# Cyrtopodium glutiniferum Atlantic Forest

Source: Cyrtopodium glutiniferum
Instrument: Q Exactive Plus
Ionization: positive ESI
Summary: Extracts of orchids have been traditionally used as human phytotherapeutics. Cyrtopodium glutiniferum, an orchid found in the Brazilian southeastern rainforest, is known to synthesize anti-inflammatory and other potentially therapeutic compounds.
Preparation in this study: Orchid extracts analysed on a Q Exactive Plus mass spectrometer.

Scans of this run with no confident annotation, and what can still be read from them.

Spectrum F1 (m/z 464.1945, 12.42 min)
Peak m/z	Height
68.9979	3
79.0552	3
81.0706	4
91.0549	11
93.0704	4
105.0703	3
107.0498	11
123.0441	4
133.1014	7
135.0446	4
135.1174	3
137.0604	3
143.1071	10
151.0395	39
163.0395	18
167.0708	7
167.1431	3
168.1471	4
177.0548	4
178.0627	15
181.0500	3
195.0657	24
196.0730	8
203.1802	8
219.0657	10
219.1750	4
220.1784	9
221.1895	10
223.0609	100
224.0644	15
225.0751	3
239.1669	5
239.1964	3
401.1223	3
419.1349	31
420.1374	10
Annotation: Small ions: 151.0395 C8H7O3+, 143.1071 C8H15O2+, 107.0498 C7H7O+, 91.0549 C7H7+. Formula: undetermined. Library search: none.

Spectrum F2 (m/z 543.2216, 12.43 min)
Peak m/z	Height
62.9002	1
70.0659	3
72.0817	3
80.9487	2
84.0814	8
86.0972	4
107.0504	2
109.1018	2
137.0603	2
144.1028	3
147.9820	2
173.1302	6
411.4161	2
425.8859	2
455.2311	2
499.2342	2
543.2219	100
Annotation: Neutral losses: CO2 to 499.2342. Small ions: 144.1028 C7H14NO2+, 109.1018 C8H13+, 86.0972 C5H12N+, 84.0814 C5H10N+, 70.0659 C4H8N+. Formula: undetermined. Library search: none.

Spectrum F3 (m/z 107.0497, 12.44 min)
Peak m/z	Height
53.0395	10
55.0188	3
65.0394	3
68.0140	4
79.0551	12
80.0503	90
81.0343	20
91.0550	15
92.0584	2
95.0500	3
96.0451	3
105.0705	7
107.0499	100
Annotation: The ion is C7H7O+.

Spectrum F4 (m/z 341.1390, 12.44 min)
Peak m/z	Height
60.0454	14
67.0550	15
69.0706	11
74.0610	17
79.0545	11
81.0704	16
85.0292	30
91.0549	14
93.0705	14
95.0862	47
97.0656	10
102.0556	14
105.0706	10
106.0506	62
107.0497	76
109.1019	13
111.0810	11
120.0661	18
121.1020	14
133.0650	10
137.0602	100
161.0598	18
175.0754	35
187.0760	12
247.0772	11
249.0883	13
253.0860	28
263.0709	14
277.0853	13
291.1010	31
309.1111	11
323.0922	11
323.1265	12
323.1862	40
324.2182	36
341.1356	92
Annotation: Small ions: 121.1020 C9H13+, 120.0661 C4H10NO3+, 111.0810 C7H11O+, 109.1019 C8H13+, 107.0497 C7H7O+, 106.0506 C3H8NO3+, 105.0706 C8H9+, 102.0556 C4H8NO2+, 97.0656 C6H9O+, 95.0862 C7H11+, 93.0705 C7H9+, 91.0549 C7H7+, 85.0292 C4H5O2+, 81.0704 C6H9+, 79.0545 C6H7+, 69.0706 C5H9+, 67.0550 C5H7+. Formula: undetermined. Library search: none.

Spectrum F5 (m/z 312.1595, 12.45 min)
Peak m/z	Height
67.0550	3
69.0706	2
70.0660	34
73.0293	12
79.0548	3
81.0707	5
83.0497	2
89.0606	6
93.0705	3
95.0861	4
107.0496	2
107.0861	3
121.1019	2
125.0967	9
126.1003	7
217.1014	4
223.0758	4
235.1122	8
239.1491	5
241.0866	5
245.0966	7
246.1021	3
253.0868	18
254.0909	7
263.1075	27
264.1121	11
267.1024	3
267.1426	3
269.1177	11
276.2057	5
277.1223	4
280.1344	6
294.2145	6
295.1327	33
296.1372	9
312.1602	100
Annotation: Neutral losses: CH4O to 280.1344, H2O + NH3 to 277.1223, C3H9N to 253.0868. Small ions: 125.0967 C8H13O+, 121.1019 C9H13+, 107.0861 C8H11+, 107.0496 C7H7O+, 95.0861 C7H11+, 93.0705 C7H9+, 89.0606 C4H9O2+, 83.0497 C5H7O+, 81.0707 C6H9+, 79.0548 C6H7+, 73.0293 C3H5O2+, 70.0660 C4H8N+, 69.0706 C5H9+, 67.0550 C5H7+. Formula: undetermined. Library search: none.

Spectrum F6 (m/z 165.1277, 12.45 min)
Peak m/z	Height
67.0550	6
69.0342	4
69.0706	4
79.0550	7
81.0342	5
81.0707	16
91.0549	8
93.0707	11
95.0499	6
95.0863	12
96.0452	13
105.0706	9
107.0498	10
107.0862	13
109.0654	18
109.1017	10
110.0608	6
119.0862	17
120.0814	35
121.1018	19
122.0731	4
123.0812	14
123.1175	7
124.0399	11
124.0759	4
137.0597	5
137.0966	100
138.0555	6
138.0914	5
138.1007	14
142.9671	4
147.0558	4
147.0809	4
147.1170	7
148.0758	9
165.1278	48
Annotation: Neutral losses: C2H4 to 137.0966, C3H6 to 123.0812, C2H6O to 119.0862, C4H8 to 109.0654. Small ions: 137.0966 C9H13O+, 123.1175 C9H15+, 123.0812 C8H11O+, 121.1018 C9H13+, 120.0814 C8H10N+, 119.0862 C9H11+, 109.1017 C8H13+, 109.0654 C7H9O+, 107.0862 C8H11+, 107.0498 C7H7O+, 105.0706 C8H9+, 95.0863 C7H11+, 95.0499 C6H7O+, 93.0707 C7H9+, 91.0549 C7H7+, 81.0707 C6H9+, 79.0550 C6H7+, 67.0550 C5H7+. Formula: undetermined. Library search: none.

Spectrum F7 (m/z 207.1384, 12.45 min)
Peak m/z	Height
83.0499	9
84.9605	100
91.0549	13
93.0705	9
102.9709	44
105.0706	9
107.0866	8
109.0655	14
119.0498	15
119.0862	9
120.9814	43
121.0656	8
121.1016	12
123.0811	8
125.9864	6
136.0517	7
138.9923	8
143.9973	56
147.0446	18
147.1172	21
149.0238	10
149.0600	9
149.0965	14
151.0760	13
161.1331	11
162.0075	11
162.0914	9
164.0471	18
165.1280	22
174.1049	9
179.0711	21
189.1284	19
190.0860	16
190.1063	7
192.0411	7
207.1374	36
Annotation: The ion is C13H19O2+. Much of the strong signal is not assigned to this ion.

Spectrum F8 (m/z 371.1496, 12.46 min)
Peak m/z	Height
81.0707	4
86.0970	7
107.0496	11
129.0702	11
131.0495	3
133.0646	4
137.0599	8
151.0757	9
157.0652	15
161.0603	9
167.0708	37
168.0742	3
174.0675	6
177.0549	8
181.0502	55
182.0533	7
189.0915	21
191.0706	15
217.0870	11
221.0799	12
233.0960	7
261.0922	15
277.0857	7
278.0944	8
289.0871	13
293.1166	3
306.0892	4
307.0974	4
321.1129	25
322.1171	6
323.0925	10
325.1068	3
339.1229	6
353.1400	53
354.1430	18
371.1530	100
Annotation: Neutral losses: H2O to 353.1400. Small ions: 131.0495 C9H7O+, 129.0702 C10H9+, 107.0496 C7H7O+, 86.0970 C5H12N+, 81.0707 C6H9+. Formula: undetermined. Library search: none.

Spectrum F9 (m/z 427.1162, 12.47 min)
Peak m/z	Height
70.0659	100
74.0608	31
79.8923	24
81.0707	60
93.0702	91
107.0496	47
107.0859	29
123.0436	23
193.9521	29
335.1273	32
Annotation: Small ions: 107.0859 C8H11+, 107.0496 C7H7O+, 93.0702 C7H9+, 81.0707 C6H9+, 74.0608 C3H8NO+, 70.0659 C4H8N+. Formula: undetermined. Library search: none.

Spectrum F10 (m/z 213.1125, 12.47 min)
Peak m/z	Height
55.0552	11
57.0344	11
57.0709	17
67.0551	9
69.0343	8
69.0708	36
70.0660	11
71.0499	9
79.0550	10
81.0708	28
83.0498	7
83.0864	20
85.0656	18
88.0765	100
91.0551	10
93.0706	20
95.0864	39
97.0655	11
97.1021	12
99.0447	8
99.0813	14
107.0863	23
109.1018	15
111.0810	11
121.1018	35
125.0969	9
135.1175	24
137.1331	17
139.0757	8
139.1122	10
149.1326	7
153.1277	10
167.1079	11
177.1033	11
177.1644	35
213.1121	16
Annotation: Neutral losses: CH2O2 to 167.1079, C5H8O4 to 81.0708. Small ions: 167.1079 C10H15O2+, 139.1122 C9H15O+, 137.1331 C10H17+, 135.1175 C10H15+, 125.0969 C8H13O+, 121.1018 C9H13+, 111.0810 C7H11O+, 109.1018 C8H13+, 107.0863 C8H11+, 99.0813 C6H11O+, 99.0447 C5H7O2+, 97.1021 C7H13+, 97.0655 C6H9O+, 95.0864 C7H11+, 93.0706 C7H9+, 91.0551 C7H7+, 88.0765 C4H10NO+, 85.0656 C5H9O+, 83.0864 C6H11+, 83.0498 C5H7O+, 81.0708 C6H9+, 79.0550 C6H7+, 71.0499 C4H7O+, 69.0343 C4H5O+. Formula: undetermined. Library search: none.

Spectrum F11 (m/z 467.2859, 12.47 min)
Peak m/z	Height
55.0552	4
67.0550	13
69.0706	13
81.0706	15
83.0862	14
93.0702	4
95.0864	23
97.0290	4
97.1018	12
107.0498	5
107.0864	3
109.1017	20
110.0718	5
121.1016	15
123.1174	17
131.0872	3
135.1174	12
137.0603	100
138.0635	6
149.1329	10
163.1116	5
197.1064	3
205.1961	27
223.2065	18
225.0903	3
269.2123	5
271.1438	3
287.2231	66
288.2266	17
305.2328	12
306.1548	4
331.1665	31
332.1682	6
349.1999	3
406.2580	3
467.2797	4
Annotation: Neutral losses: C6H10O5 to 305.2328, C6H12O6 to 287.2231. Small ions: 149.1329 C11H17+, 135.1174 C10H15+, 123.1174 C9H15+, 121.1016 C9H13+, 109.1017 C8H13+, 107.0498 C7H7O+, 97.1018 C7H13+, 95.0864 C7H11+, 83.0862 C6H11+, 81.0706 C6H9+, 69.0706 C5H9+, 67.0550 C5H7+. Formula: undetermined. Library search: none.

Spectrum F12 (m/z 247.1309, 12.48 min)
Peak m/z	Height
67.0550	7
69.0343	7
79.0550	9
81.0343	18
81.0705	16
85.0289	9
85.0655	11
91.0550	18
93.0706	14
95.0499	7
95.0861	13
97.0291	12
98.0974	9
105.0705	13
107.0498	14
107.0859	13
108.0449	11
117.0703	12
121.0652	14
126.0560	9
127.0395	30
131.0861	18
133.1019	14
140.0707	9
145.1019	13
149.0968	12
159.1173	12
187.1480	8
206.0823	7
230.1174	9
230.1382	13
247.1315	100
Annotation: Small ions: 149.0968 C10H13O+, 133.1019 C10H13+, 127.0395 C6H7O3+, 126.0560 C6H8NO2+, 121.0652 C8H9O+, 107.0859 C8H11+, 107.0498 C7H7O+, 105.0705 C8H9+, 98.0974 C6H12N+, 97.0291 C5H5O2+, 95.0861 C7H11+, 95.0499 C6H7O+, 93.0706 C7H9+, 91.0550 C7H7+, 85.0655 C5H9O+, 85.0289 C4H5O2+, 81.0705 C6H9+, 81.0343 C5H5O+, 79.0550 C6H7+, 69.0343 C4H5O+, 67.0550 C5H7+. Formula: undetermined. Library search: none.

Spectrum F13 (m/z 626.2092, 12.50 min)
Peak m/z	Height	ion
107.0498	69	C7H7O+
108.0531	3
137.0602	100	C8H9O2+
138.0629	5
205.0476	36
216.2516	2
424.2645	2
521.2063	3
Annotation: Ion formula probably C28H36NO15+.

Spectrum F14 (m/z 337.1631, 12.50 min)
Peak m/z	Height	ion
79.0546	4	C6H7+
93.0702	7	C7H9+
111.8939	4
120.0664	4
133.1011	5	C10H13+
145.1014	5	C11H13+
203.0529	24	C6H12NaO6+
273.1236	5
296.1568	5
313.1587	4
320.1857	6
322.0837	6
337.1623	100	C16H26NaO6+ (precursor)
Annotation: Likely formula C16H26O6 ([M+Na]+, ion C16H26NaO6+). This scan alone may not settle the call.

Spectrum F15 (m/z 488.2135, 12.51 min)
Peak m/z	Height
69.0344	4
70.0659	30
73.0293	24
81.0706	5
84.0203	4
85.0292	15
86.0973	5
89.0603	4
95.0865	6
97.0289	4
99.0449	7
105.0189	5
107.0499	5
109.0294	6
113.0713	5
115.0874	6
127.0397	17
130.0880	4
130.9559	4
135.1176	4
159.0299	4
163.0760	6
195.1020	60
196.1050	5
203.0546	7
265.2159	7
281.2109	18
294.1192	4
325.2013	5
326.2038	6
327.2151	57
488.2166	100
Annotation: Small ions: 159.0299 C6H7O5+, 135.1176 C10H15+, 127.0397 C6H7O3+, 115.0874 C5H11N2O+, 113.0713 C5H9N2O+, 109.0294 C6H5O2+, 107.0499 C7H7O+, 105.0189 C3H5O4+, 99.0449 C5H7O2+, 97.0289 C5H5O2+, 95.0865 C7H11+, 89.0603 C4H9O2+, 86.0973 C5H12N+, 85.0292 C4H5O2+, 81.0706 C6H9+, 73.0293 C3H5O2+, 70.0659 C4H8N+. Formula: undetermined. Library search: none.

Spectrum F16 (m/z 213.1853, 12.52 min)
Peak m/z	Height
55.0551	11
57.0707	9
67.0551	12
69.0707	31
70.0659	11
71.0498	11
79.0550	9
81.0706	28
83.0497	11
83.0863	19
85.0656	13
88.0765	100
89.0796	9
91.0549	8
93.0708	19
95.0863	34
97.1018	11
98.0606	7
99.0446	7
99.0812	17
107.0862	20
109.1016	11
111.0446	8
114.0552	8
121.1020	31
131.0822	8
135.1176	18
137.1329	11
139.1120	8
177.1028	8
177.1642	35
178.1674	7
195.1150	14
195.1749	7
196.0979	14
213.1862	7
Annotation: Neutral losses: 2 H2O to 177.1642. Small ions: 137.1329 C10H17+, 109.1016 C8H13+, 99.0812 C6H11O+, 99.0446 C5H7O2+, 97.1018 C7H13+, 95.0863 C7H11+, 85.0656 C5H9O+, 83.0863 C6H11+, 83.0497 C5H7O+, 81.0706 C6H9+, 71.0498 C4H7O+, 69.0707 C5H9+, 67.0551 C5H7+, 57.0707 C4H9+. Formula: undetermined. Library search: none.
